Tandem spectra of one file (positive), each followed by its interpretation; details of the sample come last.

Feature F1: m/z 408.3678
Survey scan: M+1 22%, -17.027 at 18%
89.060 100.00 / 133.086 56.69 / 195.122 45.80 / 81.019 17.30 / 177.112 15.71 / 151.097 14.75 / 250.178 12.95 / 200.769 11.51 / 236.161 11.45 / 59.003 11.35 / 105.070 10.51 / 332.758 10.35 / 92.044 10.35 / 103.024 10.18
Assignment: Tentatively 2-[2-[2-(2-tetradecoxyethoxy)ethoxy]ethoxy]ethanol, CCCCCCCCCCCCCCOCCOCCOCCOCCO or a related isomer (C22H46O5, [M+NH4]+). Likely class: Organooxygen compounds. tR 20.7 min. Energy setting: 30.
Possible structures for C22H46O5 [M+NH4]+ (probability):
2-[2-[2-(2-tetradecoxyethoxy)ethoxy]ethoxy]ethanol, CCCCCCCCCCCCCCOCCOCCOCCOCCO 0.36
other 0.64
Peak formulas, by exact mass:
m/z 81.019 CH5O4+
m/z 105.070 C8H9+
m/z 151.097 C6H15O4+
m/z 195.122 C8H19O5+

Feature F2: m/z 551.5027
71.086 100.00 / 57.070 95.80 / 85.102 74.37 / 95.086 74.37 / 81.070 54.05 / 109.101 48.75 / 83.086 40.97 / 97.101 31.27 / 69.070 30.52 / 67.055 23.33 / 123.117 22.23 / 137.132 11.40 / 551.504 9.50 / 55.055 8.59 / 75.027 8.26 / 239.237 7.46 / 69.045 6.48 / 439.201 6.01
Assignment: Ion formula probably C35H67O4+. The spectrum may be mixed. tR 20.7 min. Energy setting: 30.
Peak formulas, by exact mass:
m/z 55.055 C4H7+
m/z 57.070 C4H9+
m/z 67.055 C5H7+
m/z 69.070 C5H9+
m/z 71.086 C5H11+
m/z 81.070 C6H9+
m/z 83.086 C6H11+
m/z 85.102 C6H13+
m/z 95.086 C7H11+
m/z 97.101 C7H13+
m/z 109.101 C8H13+
m/z 123.117 C9H15+
m/z 137.132 C10H17+
m/z 239.237 C16H31O+
m/z 551.504 precursor

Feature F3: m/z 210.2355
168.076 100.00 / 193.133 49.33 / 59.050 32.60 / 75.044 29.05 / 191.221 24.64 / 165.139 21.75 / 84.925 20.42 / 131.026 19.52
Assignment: Not annotated. The spectrum may be mixed. tR 20.7 min. Energy setting: 30.

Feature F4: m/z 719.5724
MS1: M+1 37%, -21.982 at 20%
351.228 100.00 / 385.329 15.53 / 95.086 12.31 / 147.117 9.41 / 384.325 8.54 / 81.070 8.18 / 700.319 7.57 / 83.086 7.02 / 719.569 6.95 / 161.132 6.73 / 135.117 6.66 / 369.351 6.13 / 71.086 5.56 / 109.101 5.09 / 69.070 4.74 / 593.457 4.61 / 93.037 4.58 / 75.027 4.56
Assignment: Composition C49H76NaO2+; not identified further. This ion alone may not settle the call. tR 20.7 min. Energy setting: 30.

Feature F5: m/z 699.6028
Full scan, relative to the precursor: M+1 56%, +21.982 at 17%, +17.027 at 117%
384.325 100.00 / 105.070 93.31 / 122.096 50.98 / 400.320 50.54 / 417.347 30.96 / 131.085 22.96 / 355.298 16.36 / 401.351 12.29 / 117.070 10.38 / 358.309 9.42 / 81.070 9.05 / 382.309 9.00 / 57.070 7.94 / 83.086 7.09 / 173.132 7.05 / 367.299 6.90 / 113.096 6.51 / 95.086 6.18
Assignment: Ion formula probably C44H79N2O4+. tR 20.7 min. Energy setting: 30.
Possible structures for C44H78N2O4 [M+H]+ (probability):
CCCCCCC(O)CC=CCCCCCCCC(=O)NCc1cccc(CNC(=O)CCCCCCCCCCC(O)CCCCCC)c1 (in silico) 0.15
other 0.85
Peak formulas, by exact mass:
m/z 57.070 C4H9+
m/z 81.070 C6H9+
m/z 83.086 C6H11+
m/z 95.086 C7H11+
m/z 105.070 C8H9+
m/z 113.096 C7H13O+
m/z 117.070 C9H9+
m/z 122.096 C8H12N+
m/z 131.085 C10H11+
m/z 173.132 C13H17+
m/z 367.299 C26H39O+

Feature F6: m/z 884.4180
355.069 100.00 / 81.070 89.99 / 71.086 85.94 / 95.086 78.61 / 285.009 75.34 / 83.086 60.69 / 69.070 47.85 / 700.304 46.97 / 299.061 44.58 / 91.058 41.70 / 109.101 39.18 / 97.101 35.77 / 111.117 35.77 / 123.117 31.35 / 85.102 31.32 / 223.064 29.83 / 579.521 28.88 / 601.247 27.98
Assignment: Fragments with one fitting formula: 123.117 C9H15+, 111.117 C8H15+, 109.101 C8H13+, 97.101 C7H13+, 95.086 C7H11+, 85.102 C6H13+, 83.086 C6H11+, 81.070 C6H9+, 71.086 C5H11+, 69.070 C5H9+. The spectrum may be mixed. tR 20.7 min. Energy setting: 30.

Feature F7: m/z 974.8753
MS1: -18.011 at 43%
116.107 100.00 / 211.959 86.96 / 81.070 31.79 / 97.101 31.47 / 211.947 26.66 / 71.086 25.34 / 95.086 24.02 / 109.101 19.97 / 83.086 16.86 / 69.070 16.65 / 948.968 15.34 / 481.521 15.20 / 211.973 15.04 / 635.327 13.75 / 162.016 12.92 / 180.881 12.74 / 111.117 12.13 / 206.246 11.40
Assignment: Fragments with one fitting formula: 116.107 C6H14NO+, 111.117 C8H15+, 109.101 C8H13+, 97.101 C7H13+, 95.086 C7H11+, 83.086 C6H11+, 81.070 C6H9+, 71.086 C5H11+, 69.070 C5H9+. tR 20.8 min. Energy setting: 30.

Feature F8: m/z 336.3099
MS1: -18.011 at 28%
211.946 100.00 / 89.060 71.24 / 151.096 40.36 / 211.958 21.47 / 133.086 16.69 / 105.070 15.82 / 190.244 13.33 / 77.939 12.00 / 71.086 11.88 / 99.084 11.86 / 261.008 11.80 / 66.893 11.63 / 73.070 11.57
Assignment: Ion formula probably C18H42NO4+. Much of the strong signal is not assigned to this ion. tR 20.8 min. Energy setting: 30.

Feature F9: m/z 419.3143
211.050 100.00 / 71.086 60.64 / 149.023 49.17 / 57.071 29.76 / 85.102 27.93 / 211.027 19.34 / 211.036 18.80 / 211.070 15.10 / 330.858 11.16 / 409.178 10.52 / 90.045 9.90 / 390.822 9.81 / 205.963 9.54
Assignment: Ion formula probably C26H43O4+. A better scan would help confirm this. Much of the strong signal is not assigned to this ion. tR 20.8 min. Energy setting: 30.

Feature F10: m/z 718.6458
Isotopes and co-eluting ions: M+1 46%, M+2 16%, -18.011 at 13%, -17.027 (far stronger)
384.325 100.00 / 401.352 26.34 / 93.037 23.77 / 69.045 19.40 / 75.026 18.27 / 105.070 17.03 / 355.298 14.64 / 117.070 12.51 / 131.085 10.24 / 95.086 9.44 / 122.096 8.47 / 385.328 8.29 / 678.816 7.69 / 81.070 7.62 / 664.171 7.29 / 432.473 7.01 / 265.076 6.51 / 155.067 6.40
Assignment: Fragments with one fitting formula: 131.085 C10H11+, 122.096 C8H12N+, 117.070 C9H9+, 105.070 C8H9+, 95.086 C7H11+, 81.070 C6H9+, 69.045 C3H5N2+. tR 20.8 min. Energy setting: 30.

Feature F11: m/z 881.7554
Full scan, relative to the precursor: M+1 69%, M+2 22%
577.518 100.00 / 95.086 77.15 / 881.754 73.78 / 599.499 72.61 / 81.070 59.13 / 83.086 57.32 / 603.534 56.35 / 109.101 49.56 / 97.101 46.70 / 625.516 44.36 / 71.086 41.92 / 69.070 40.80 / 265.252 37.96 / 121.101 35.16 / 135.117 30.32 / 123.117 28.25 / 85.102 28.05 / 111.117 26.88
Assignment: Likely formula C55H102O6 ([M+Na]+, ion C55H102NaO6+). Likely class: Glycerolipids. tR 20.8 min. Energy setting: 30.
Peak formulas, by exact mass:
m/z 69.070 C5H9+
m/z 71.086 C5H11+
m/z 81.070 C6H9+
m/z 83.086 C6H11+
m/z 85.102 C6H13+
m/z 95.086 C7H11+
m/z 97.101 C7H13+
m/z 109.101 C8H13+
m/z 111.117 C8H15+
m/z 121.101 C9H13+
m/z 123.117 C9H15+
m/z 135.117 C10H15+
m/z 265.252 C18H33O+
m/z 625.516 C39H70NaO4+
m/z 881.754 precursor

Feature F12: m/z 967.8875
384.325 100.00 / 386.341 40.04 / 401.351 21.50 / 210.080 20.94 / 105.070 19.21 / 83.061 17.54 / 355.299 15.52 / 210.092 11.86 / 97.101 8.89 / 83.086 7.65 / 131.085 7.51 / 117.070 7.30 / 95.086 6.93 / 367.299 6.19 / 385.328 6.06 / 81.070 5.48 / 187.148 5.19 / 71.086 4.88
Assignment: Fragments with one fitting formula: 131.085 C10H11+, 117.070 C9H9+, 105.070 C8H9+, 97.101 C7H13+, 95.086 C7H11+, 83.086 C6H11+, 83.061 C4H7N2+, 81.070 C6H9+. tR 20.8 min. Energy setting: 30.

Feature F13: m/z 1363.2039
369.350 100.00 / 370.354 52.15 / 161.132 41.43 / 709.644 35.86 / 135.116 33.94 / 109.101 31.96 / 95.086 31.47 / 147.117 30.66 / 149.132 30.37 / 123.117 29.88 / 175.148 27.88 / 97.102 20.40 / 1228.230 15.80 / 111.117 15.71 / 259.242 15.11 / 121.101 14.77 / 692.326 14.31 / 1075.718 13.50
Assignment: Ion formula probably C94H156NO4+. This ion alone may not settle the call. tR 20.8 min. Energy setting: 30.
Peak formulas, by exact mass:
m/z 95.086 C7H11+
m/z 97.102 C7H13+
m/z 109.101 C8H13+
m/z 111.117 C8H15+
m/z 121.101 C9H13+
m/z 123.117 C9H15+
m/z 135.116 C10H15+
m/z 147.117 C11H15+
m/z 149.132 C11H17+
m/z 161.132 C12H17+
m/z 175.148 C13H19+
m/z 259.242 C19H31+

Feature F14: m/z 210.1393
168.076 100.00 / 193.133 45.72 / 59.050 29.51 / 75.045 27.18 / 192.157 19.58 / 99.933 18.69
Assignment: No confident match or formula. The spectrum may be mixed. tR 20.8 min. Energy setting: 30.

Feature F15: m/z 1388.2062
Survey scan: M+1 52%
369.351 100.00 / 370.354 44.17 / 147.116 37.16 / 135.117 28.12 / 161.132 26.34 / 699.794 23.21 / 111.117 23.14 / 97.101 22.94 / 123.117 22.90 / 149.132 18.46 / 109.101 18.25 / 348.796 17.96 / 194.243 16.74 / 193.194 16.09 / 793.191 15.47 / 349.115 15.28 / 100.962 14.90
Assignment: Fragments with one fitting formula: 135.117 C10H15+, 123.117 C9H15+, 111.117 C8H15+, 109.101 C8H13+, 97.101 C7H13+. tR 20.8 min. Energy setting: 30.

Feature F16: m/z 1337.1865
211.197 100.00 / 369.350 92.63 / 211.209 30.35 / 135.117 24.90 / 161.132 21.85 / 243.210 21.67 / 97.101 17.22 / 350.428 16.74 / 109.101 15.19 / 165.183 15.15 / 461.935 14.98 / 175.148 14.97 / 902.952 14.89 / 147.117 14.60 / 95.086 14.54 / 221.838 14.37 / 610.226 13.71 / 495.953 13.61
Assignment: Fragments with one fitting formula: 147.117 C11H15+, 135.117 C10H15+, 109.101 C8H13+, 97.101 C7H13+, 95.086 C7H11+. tR 20.8 min. Energy setting: 30.

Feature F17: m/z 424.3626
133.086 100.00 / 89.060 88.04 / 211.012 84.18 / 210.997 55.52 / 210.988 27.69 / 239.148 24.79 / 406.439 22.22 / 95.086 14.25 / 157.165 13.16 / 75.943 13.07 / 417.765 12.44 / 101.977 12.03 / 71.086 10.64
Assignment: Likely Laureth-5, CCCCCCCCCCCCOCCOCCOCCOCCOCCO or a close isomer (C22H46O6, [M+NH4]+). tR 20.8 min. Energy setting: 30.

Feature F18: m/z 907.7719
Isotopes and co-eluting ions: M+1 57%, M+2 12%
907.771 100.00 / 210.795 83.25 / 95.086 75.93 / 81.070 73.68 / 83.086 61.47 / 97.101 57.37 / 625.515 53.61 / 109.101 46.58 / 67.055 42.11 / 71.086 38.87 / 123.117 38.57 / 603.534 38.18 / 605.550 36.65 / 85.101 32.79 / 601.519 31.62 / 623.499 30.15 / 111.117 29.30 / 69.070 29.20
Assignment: Composition C57H104NaO6+; not identified further. Likely class: Glycerolipids. tR 20.8 min. Energy setting: 30.
Peak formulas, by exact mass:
m/z 67.055 C5H7+
m/z 69.070 C5H9+
m/z 71.086 C5H11+
m/z 81.070 C6H9+
m/z 83.086 C6H11+
m/z 85.101 C6H13+
m/z 95.086 C7H11+
m/z 97.101 C7H13+
m/z 109.101 C8H13+
m/z 111.117 C8H15+
m/z 123.117 C9H15+
m/z 907.771 precursor

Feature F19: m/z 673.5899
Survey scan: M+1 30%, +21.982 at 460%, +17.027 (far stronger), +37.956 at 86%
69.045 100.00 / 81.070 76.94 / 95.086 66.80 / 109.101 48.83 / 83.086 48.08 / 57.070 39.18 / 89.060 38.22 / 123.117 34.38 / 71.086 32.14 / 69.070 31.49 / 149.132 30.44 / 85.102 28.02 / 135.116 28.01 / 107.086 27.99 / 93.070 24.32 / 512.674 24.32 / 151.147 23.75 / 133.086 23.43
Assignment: Fragments with one fitting formula: 149.132 C11H17+, 133.086 C6H13O3+, 123.117 C9H15+, 109.101 C8H13+, 107.086 C8H11+, 95.086 C7H11+, 93.070 C7H9+, 89.060 C4H9O2+, 85.102 C6H13+, 83.086 C6H11+, 81.070 C6H9+, 69.070 C5H9+, 69.045 C3H5N2+. tR 20.8 min. Energy setting: 30.

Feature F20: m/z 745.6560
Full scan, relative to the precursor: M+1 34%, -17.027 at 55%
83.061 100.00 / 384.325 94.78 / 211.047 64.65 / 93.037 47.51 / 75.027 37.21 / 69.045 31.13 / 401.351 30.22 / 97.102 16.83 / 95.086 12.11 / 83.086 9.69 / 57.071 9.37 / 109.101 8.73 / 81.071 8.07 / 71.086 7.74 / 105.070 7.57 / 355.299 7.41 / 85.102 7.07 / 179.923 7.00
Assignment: Fragments with one fitting formula: 109.101 C8H13+, 105.070 C8H9+, 97.102 C7H13+, 95.086 C7H11+, 85.102 C6H13+, 83.086 C6H11+, 83.061 C4H7N2+, 71.086 C5H11+. tR 20.8 min. Energy setting: 30.

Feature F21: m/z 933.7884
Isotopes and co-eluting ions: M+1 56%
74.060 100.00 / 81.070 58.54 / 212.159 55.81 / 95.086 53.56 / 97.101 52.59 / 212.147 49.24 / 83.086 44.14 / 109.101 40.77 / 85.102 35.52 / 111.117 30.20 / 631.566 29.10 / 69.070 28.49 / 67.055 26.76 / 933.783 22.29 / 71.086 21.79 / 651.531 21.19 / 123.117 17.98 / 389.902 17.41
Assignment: Composition C59H106NaO6+; not identified further. Likely class: Glycerolipids. This ion alone may not settle the call. tR 20.9 min. Energy setting: 30.
Peak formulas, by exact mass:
m/z 67.055 C5H7+
m/z 69.070 C5H9+
m/z 71.086 C5H11+
m/z 81.070 C6H9+
m/z 83.086 C6H11+
m/z 85.102 C6H13+
m/z 95.086 C7H11+
m/z 97.101 C7H13+
m/z 109.101 C8H13+
m/z 111.117 C8H15+
m/z 123.117 C9H15+
m/z 631.566 C41H75O4+
m/z 651.531 C41H72NaO4+
m/z 933.783 precursor

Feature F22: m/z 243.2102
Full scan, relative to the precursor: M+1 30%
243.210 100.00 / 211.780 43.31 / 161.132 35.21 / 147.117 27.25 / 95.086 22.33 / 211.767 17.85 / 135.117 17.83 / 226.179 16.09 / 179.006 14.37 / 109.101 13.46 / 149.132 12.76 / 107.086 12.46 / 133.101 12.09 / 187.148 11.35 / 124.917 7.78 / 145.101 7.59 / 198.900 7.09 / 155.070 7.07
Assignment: Ion formula probably C18H27+. tR 20.9 min. Energy setting: 30.
Peak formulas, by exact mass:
m/z 95.086 C7H11+
m/z 107.086 C8H11+
m/z 109.101 C8H13+
m/z 133.101 C10H13+
m/z 135.117 C10H15+
m/z 145.101 C11H13+ loss of C7H14
m/z 147.117 C11H15+ loss of C7H12
m/z 149.132 C11H17+ loss of C7H10
m/z 161.132 C12H17+ loss of C6H10
m/z 187.148 C14H19+ loss of C4H8
m/z 243.210 precursor

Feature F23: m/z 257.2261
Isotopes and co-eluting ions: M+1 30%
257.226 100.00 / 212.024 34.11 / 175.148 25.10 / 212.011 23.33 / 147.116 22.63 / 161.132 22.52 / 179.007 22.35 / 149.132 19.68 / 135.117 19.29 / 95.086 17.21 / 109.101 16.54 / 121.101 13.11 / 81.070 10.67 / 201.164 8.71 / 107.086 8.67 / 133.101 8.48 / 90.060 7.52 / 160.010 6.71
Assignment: Ion formula probably C19H29+. tR 20.9 min. Energy setting: 30.
Possible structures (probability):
CC12CCCC=C1CCC1C2CCC2(C)C(O)CCC12 as [M+H-H2O]+ 0.14
Androstenol, CC12C=CCC1C1CCC3CC(O)CCC3(C)C1CC2 as [M+H-H2O]+ 0.08
C=C(C)C=CC=C(C)C=CC1C(C)=CCCC1(C)C as [M+H]+ 0.03
other 0.75
Peak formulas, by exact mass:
m/z 81.070 C6H9+
m/z 95.086 C7H11+
m/z 107.086 C8H11+
m/z 109.101 C8H13+
m/z 121.101 C9H13+
m/z 133.101 C10H13+
m/z 135.117 C10H15+
m/z 147.116 C11H15+
m/z 149.132 C11H17+
m/z 161.132 C12H17+ loss of C7H12
m/z 175.148 C13H19+ loss of C6H10
m/z 201.164 C15H21+ loss of C4H8
m/z 257.226 precursor

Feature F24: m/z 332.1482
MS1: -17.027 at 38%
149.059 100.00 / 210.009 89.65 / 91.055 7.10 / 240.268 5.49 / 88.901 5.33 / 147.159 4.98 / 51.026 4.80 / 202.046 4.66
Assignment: Composition C18H22NO5+; not identified further. A better scan would help confirm this. tR 20.9 min. Energy setting: 30.
Peak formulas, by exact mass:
m/z 91.055 C7H7+
m/z 149.059 C9H9O2+

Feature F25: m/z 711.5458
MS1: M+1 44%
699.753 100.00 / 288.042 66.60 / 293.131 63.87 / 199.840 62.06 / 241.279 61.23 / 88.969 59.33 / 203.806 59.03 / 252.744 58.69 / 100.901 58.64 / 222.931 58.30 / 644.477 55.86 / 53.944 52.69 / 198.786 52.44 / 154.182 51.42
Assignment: Composition C47H76KO2+; not identified further. This ion alone may not settle the call. Much of the strong signal is not assigned to this ion. tR 20.9 min. Energy setting: 30.

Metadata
Instrument: Thermo Q Exactive HF-X Orbitrap
Study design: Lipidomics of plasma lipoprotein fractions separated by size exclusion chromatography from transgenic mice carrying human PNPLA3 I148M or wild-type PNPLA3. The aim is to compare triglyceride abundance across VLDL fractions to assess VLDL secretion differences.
Preparation in this study: Plasma fractionated by FPLC (Superose 6); lipids extracted with MTBE/methanol/water with SPLASH internal standard; reversed-phase C30 LC-MS, Q Exactive HF-X, polarity switching, 200-1400 m/z.
Sample metadata: method: reversed phase C30, polarity switching; run type: pooled QC; material: Blood (plasma); sample source: Plasma VLDL Fraction
Project: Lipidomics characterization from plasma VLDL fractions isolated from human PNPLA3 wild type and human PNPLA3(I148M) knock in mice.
